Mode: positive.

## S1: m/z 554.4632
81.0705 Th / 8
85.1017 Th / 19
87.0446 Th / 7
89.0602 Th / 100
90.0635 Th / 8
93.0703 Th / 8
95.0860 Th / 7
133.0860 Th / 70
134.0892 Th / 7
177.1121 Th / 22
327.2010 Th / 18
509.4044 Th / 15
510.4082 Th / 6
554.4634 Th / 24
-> Best ion formula, uncertain: C29H64NO8+. Confidence 0.56. Retention time: 5.6 min.
Peak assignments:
  554.4634 precursor
  509.4044 C27H57O8+ (C2H7N lost)
  327.2010 C14H31O8+
  95.0860 C7H11+
  93.0703 C7H9+
  87.0446 C4H7O2+
  85.1017 C6H13+
  81.0705 C6H9+
Structure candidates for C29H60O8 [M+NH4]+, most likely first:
  CCCCCCCCCCCCCCCOCCOCCOCCOCCOCCOCCOCCO (0.36)
  something else (0.64)

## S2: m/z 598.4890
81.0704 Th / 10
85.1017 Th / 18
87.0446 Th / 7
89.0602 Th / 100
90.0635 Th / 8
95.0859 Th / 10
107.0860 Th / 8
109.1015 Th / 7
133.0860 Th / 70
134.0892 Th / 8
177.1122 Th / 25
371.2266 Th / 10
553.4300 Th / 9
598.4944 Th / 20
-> [M+NH4]+ of C31H64O9; a weak lead is CCCCCCCCCCCCCCCOCCOCCOCCOCCOCCOCCOCCOCCO or something close to it. Confidence 0.50. Retention time: 5.6 min.
Peak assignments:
  598.4944 precursor
  553.4300 C29H61O9+ (C2H7N lost)
  371.2266 C16H35O9+
  109.1015 C8H13+
  107.0860 C8H11+
  95.0859 C7H11+
  87.0446 C4H7O2+
  85.1017 C6H13+
  81.0704 C6H9+
Structure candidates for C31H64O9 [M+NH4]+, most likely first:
  CCCCCCCCCCCCCCCOCCOCCOCCOCCOCCOCCOCCOCCO (0.35)
  something else (0.65)

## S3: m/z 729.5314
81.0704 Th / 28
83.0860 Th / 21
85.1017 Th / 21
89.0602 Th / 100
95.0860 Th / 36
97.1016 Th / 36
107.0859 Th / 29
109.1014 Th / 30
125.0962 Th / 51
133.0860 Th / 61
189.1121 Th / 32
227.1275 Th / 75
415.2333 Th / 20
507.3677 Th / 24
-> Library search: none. No confident formula. Small ions: 109.1014 C8H13+, 107.0859 C8H11+, 97.1016 C7H13+, 95.0860 C7H11+, 89.0602 C4H9O2+, 85.1017 C6H13+, 83.0860 C6H11+, 81.0704 C6H9+. Possible markers: 89.0602 (polyethylene glycol unit). Retention time: 5.6 min.

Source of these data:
Listed for the study as a whole: Homo sapiens, environmental samples
Acquired on: Orbitrap (Q-Exactive)
Preparation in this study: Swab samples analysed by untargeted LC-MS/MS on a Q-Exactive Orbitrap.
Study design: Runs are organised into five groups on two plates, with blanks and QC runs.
Material: swab
